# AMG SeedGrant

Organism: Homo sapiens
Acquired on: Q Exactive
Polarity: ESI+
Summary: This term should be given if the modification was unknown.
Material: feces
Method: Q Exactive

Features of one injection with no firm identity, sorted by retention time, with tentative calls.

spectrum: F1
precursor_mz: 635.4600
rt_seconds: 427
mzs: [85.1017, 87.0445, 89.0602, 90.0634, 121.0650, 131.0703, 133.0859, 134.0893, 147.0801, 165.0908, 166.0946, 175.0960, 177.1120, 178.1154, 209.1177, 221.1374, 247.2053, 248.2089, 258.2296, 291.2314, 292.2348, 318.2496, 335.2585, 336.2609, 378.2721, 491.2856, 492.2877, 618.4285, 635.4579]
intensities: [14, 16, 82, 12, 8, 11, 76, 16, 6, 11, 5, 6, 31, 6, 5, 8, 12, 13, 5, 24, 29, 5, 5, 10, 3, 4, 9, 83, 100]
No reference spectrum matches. No formula scored well. Low-mass fragments fit 133.0859 C6H13O3+, 131.0703 C6H11O3+, 121.0650 C8H9O+, 89.0602 C4H9O2+, 87.0445 C4H7O2+, 85.1017 C6H13+. Possible markers: 133.0859 (polyethylene glycol unit), 89.0602 (polyethylene glycol unit).

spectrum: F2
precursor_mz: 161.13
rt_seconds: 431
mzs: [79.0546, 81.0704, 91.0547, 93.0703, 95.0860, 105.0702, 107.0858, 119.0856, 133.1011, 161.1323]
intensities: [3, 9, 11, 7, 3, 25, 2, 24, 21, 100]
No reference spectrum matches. No formula scored well. Low-mass fragments fit 95.0860 C7H11+, 81.0704 C6H9+.

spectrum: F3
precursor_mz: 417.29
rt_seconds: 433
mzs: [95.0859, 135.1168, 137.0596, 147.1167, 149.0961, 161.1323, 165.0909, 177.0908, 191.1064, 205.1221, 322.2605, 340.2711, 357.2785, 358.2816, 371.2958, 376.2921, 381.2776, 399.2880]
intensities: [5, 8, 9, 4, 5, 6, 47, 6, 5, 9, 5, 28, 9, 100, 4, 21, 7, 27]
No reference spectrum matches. No formula scored well. Low-mass fragments fit 161.1323 C12H17+, 135.1168 C10H15+, 95.0859 C7H11+.
